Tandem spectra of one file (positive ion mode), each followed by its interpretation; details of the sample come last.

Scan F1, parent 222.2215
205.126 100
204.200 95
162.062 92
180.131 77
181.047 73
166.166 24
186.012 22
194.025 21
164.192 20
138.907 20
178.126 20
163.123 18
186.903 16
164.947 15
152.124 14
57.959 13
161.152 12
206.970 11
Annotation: Tentative composition C15H28N+. A better scan would help confirm this. Much of the strong signal is not assigned to this ion. tR 5068 s.

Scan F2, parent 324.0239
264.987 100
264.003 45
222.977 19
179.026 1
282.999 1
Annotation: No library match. Formula candidates: C11H12NNaO7P+ 0.34. Neutral losses: C2H4O2 to 264.003. tR 5073 s.

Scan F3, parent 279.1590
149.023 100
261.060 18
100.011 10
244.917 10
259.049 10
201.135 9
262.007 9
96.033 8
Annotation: C16H23O4+; most likely C16H22O4 as [M+H]+. No structure assigned. Likely class: Benzene and substituted derivatives. Estimated probability 0.90. tR 5082 s.
Candidates for C16H22O4 [M+H]+, with the chance of each: Octyl hydrogen phthalate, CCCCCCCCOC(=O)c1ccccc1C(=O)O, p=0.21 | Diisobutyl phthalate, CC(C)COC(=O)c1ccccc1C(=O)OCC(C)C, p=0.05 | Dibutyl phthalate, CCCCOC(=O)c1ccccc1C(=O)OCCCC, p=0.04 | not listed, p=0.70
Peak formulas, by exact mass: 149.023 = C8H5O3+ (C8H18O lost)

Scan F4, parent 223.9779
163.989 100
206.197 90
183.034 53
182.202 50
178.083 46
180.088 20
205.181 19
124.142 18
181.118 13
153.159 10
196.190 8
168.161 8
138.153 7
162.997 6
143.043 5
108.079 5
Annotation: Reads as inorganic or metal-containing ion. A better scan would help confirm this. Estimated probability 0.78. tR 5095 s.

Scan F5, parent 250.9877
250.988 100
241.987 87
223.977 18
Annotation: Reads as inorganic or metal-containing ion. Estimated probability 0.80. tR 5099 s.

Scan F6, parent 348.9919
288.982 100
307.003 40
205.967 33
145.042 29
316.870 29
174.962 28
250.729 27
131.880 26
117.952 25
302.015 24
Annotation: Reads as inorganic or metal-containing ion. Estimated probability 0.65. tR 5100 s.

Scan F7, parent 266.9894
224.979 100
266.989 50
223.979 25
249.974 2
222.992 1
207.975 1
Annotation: Reads as inorganic or metal-containing ion. Estimated probability 0.80. tR 5105 s.

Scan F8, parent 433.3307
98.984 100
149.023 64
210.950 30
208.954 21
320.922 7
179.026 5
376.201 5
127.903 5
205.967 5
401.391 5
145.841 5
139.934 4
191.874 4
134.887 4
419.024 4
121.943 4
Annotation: Tentative composition C27H45O4+. A better scan would help confirm this. Much of the strong signal is not assigned to this ion. tR 5112 s.

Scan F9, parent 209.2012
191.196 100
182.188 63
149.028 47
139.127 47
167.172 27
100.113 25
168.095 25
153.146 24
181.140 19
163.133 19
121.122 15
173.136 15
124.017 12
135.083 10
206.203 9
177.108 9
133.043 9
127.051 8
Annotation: Composition C13H25N2+; not identified further. A better scan would help confirm this. Much of the strong signal is not assigned to this ion. tR 5117 s.

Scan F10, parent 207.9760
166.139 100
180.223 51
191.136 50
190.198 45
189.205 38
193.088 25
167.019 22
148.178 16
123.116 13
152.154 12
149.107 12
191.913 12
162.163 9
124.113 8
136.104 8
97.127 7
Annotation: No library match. Formula: undetermined. tR 5119 s.

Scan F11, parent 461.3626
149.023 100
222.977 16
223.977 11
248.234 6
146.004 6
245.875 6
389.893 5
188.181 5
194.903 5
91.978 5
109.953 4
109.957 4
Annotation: Tentative composition C29H49O4+. A better scan would help confirm this. Estimated probability 0.80. tR 5119 s.
Candidates for C29H48O4 [M+H]+, with the chance of each: 1-O-decyl 2-O-undecyl benzene-1,2-dicarboxylate, CCCCCCCCCCCOC(=O)c1ccccc1C(=O)OCCCCCCCCCC, p=0.14 | 1-O-decyl 2-O-(9-methyldecyl) benzene-1,2-dicarboxylate, CCCCCCCCCCOC(=O)c1ccccc1C(=O)OCCCCCCCCC(C)C, p=0.06 | 2-O-(8-methylnonyl) 1-O-undecyl benzene-1,2-dicarboxylate, CCCCCCCCCCCOC(=O)c1ccccc1C(=O)OCCCCCCCC(C)C, p=0.04 | CCCCCCCCCCCCCCOC(=O)c1ccccc1C(=O)OC(C)CCC(C)C, p=0.03 | 1-O-hexadecyl 2-O-(3-methylbutyl) benzene-1,2-dicarboxylate, CCCCCCCCCCCCCCCCOC(=O)c1ccccc1C(=O)OCCC(C)C, p=0.03 | not listed, p=0.70
Peak formulas, by exact mass: 149.023 = C8H5O3+

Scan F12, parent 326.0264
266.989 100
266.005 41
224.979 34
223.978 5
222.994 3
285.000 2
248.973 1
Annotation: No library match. Formula candidates: C14H7F3NO5+ 0.33. Neutral losses: C2H4O2 to 266.005. tR 5132 s.

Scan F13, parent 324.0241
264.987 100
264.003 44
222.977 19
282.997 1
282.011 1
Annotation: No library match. Formula candidates: C8H16KNO8P+ 0.36. Neutral losses: C2H4O2 to 264.003. tR 5136 s.

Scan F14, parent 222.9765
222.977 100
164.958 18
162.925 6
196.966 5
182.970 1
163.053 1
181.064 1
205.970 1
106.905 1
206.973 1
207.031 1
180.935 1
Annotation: Reads as inorganic or metal-containing ion. Estimated probability 0.80. tR 5139 s.

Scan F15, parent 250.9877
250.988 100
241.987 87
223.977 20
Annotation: Reads as inorganic or metal-containing ion. Estimated probability 0.80. tR 5162 s.

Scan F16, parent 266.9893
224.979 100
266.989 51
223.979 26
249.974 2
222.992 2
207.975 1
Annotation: Reads as inorganic or metal-containing ion. Estimated probability 0.80. tR 5168 s.

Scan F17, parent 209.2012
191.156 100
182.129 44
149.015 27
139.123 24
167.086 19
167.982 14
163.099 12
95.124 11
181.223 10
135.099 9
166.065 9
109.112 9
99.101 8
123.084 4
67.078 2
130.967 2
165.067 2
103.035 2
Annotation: Composition C13H25N2+; not identified further. A better scan would help confirm this. Much of the strong signal is not assigned to this ion. tR 5178 s.

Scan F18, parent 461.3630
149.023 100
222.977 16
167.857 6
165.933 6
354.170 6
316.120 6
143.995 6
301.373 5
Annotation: Tentative composition C29H49O4+. Estimated probability 0.57. tR 5182 s.
Candidates for C29H48O4 [M+H]+, with the chance of each: 1-O-decyl 2-O-undecyl benzene-1,2-dicarboxylate, CCCCCCCCCCCOC(=O)c1ccccc1C(=O)OCCCCCCCCCC, p=0.20 | 1-O-decyl 2-O-(9-methyldecyl) benzene-1,2-dicarboxylate, CCCCCCCCCCOC(=O)c1ccccc1C(=O)OCCCCCCCCC(C)C, p=0.05 | not listed, p=0.75
Peak formulas, by exact mass: 149.023 = C8H5O3+

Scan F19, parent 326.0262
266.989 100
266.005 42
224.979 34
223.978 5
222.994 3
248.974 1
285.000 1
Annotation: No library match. Formula candidates: C14H7F3NO5+ 0.18. Neutral losses: C2H4O2 to 266.005. tR 5195 s.

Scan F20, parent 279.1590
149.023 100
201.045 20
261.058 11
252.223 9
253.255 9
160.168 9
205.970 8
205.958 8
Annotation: C16H23O4+; most likely C16H22O4 as [M+H]+. No structure assigned. Likely class: Benzene and substituted derivatives. Estimated probability 0.79. tR 5205 s.
Candidates for C16H22O4 [M+H]+, with the chance of each: Octyl hydrogen phthalate, CCCCCCCCOC(=O)c1ccccc1C(=O)O, p=0.21 | Diisobutyl phthalate, CC(C)COC(=O)c1ccccc1C(=O)OCC(C)C, p=0.05 | Dibutyl phthalate, CCCCOC(=O)c1ccccc1C(=O)OCCCC, p=0.05 | not listed, p=0.69
Peak formulas, by exact mass: 149.023 = C8H5O3+ (C8H18O lost)

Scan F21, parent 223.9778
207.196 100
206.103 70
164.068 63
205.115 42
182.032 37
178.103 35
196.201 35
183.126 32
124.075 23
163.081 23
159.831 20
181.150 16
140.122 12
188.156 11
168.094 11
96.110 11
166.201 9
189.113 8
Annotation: Reads as inorganic or metal-containing ion. A better scan would help confirm this. Estimated probability 0.78. tR 5210 s.

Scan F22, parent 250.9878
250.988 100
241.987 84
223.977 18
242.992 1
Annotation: Reads as inorganic or metal-containing ion. A better scan would help confirm this. Estimated probability 0.78. tR 5225 s.

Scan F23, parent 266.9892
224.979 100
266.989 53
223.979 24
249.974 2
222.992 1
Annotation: Reads as inorganic or metal-containing ion. Estimated probability 0.80. tR 5231 s.

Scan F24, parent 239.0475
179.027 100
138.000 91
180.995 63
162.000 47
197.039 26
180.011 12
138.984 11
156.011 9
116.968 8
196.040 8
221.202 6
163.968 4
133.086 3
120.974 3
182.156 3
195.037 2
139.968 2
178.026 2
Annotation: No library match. Formula candidates: C10H11N2O3S+ 0.45. Neutral losses: C2H4O2 to 179.027. tR 5238 s.

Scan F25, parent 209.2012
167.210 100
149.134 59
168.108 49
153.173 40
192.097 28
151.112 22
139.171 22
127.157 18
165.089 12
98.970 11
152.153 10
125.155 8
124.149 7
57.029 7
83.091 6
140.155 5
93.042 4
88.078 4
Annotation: Composition C13H25N2+; not identified further. A better scan would help confirm this. tR 5242 s.

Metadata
Sample origin: Homo sapiens
MS platform: LTQ Orbitrap Velos
Method: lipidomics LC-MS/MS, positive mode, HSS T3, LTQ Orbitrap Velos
Treatment: mock infection (no virus)
Time: 0 h
Material: primary lung fibroblasts
Project: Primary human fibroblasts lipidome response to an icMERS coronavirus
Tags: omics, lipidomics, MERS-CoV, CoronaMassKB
